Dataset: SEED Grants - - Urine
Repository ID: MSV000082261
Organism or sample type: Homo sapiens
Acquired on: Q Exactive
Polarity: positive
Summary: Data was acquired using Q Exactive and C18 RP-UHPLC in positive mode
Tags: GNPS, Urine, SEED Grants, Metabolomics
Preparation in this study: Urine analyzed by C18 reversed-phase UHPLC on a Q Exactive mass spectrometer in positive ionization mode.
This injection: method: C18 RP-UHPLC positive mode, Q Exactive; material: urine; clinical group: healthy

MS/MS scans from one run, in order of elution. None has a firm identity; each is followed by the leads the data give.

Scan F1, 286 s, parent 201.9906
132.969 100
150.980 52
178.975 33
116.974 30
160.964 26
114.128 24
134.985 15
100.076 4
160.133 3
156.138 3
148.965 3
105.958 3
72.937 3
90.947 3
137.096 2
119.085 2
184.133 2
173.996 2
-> Likely inorganic or metal-containing ion. Estimated probability 0.80.

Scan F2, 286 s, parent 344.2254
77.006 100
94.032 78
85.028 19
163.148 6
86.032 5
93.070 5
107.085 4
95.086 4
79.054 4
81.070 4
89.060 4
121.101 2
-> Best ion formula, uncertain: C18H34NO3S+. This scan alone may not settle the call. Estimated probability 0.78.

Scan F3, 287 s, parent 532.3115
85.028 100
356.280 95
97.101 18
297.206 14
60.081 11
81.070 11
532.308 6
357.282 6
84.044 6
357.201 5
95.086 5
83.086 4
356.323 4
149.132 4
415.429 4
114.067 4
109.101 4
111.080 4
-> Mass differences fit C6H8O6 to 356.280. Fragment formulas: 356.280 C20H38NO4+, 297.206 C17H29O4+, 97.101 C7H13+, 85.028 C4H5O2+, 81.070 C6H9+, 60.081 C3H10N+. Best ion formula, uncertain: C26H46NO10+. Estimated probability 0.74.

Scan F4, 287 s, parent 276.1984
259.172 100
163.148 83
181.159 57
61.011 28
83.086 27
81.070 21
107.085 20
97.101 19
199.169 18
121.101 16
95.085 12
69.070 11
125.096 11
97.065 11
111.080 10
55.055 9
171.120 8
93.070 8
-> Mass differences fit NH3 to 259.172. Ranked ion formulas (unconfirmed): C14H30NO2S+ (97% of fragment height). If right, neutral C14H29NO2S, [M+H]+. If C14H30NO2S+: peaks explained: 259.172 C14H27O2S+, 163.148 C12H19+. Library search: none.

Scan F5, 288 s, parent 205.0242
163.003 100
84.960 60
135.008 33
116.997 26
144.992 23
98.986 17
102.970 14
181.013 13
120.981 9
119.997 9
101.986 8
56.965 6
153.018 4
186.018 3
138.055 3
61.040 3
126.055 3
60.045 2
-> Reads as calcium adduct ion (CaC3H9N4O4+). Estimated probability 0.82.

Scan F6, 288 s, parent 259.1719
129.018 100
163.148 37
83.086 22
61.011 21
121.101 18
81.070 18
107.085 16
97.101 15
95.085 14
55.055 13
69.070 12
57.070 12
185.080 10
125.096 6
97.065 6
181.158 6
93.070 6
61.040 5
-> Fragments with one fitting formula: 125.096 C8H13O+, 97.101 C7H13+, 95.085 C7H11+, 83.086 C6H11+, 81.070 C6H9+, 69.070 C5H9+, 57.070 C4H9+, 55.055 C4H7+. No formula scored well. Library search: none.

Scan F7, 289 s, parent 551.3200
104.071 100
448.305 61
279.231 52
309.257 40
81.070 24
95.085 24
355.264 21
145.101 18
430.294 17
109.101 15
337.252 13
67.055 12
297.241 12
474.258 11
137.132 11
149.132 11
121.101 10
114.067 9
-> C30H47O9+; most likely C30H48O10 as [M+H-H2O]+. No structure assigned. Class: Steroids and steroid derivatives. This scan alone may not settle the call. Estimated probability 0.81.

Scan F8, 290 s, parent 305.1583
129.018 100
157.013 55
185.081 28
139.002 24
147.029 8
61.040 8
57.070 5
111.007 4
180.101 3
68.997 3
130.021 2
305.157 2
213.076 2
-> Peaks explained: 157.013 C6H5O5+, 129.018 C5H5O4+. [M+H]+ of C14H24O7; a weak lead is 5-butoxy-3-butoxycarbonyl-3-hydroxy-5-oxopentanoic acid, CCCCOC(=O)CC(O)(CC(=O)O)C(=O)OCCCC or something close to it. Class: Carboxylic acids and derivatives. Estimated probability 0.52.
Ranked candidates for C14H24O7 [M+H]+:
- 5-butoxy-3-butoxycarbonyl-3-hydroxy-5-oxopentanoic acid, CCCCOC(=O)CC(O)(CC(=O)O)C(=O)OCCCC 36%
- 1,3-Dibutyl citrate, CCCCOC(=O)CC(O)(CC(=O)OCCCC)C(=O)O 22%
- CCCCOC(=O)CC(O)(CC(=O)OCC)C(=O)OCC 3%
- not listed 39%
